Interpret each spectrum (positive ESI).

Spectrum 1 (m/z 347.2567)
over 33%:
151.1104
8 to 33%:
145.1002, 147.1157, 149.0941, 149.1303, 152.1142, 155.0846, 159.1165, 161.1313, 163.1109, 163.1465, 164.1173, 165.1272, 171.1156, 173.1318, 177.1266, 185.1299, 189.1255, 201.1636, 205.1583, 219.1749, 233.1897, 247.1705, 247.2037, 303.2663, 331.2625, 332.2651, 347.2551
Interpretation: Best ion formula, uncertain: C20H36NaO3+. This ion alone may not settle the call. Observed at 4.9 min.
Annotated peaks: 149.0941 C8H14NaO+; 159.1165 C12H15+; 163.1109 C11H15O+; 165.1272 C11H17O+; 171.1156 C13H15+; 173.1318 C13H17+; 177.1266 C12H17O+; 189.1255 C11H18NaO+; 205.1583 C14H21O+; 219.1749 C15H23O+; 233.1897 C16H25O+; 247.2037 C15H28NaO+; 303.2663 C19H36NaO+ loss of CO2; 347.2551 C20H36NaO3+ precursor

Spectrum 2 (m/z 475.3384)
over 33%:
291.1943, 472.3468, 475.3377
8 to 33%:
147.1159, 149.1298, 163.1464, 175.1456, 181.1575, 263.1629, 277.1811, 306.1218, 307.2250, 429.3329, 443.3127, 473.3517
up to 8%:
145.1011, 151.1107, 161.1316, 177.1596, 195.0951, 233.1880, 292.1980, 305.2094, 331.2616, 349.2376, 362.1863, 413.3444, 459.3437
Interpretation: Precursor loses CH4O to 443.3127, CH2O2 to 429.3329. Observed at 4.9 min.

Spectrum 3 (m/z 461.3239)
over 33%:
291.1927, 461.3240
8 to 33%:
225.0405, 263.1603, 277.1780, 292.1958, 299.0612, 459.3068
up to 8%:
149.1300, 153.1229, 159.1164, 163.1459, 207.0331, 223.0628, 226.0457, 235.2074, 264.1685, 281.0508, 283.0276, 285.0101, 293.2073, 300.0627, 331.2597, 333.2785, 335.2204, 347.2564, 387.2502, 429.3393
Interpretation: Best ion formula, uncertain: C26H46NaO5+. This ion alone may not settle the call. Observed at 4.9 min.
Annotated peaks: 263.1603 C14H24NaO3+; 291.1927 C16H28NaO3+; 293.2073 C16H30NaO3+; 331.2597 C20H36NaO2+; 335.2204 C20H31O4+; 387.2502 C22H36NaO4+ loss of C4H10O; 461.3240 C26H46NaO5+ precursor

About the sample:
Instrument: maXis
Study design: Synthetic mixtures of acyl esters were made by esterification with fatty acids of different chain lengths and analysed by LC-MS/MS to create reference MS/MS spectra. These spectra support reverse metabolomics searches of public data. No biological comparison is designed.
Run details: run type: standard; material: synthetic acyl ester mixture with fatty acid C22:2; method: LC-MS/MS, maXis Q-ToF, positive mode
Title: Synthetic mixtures of acyl esters
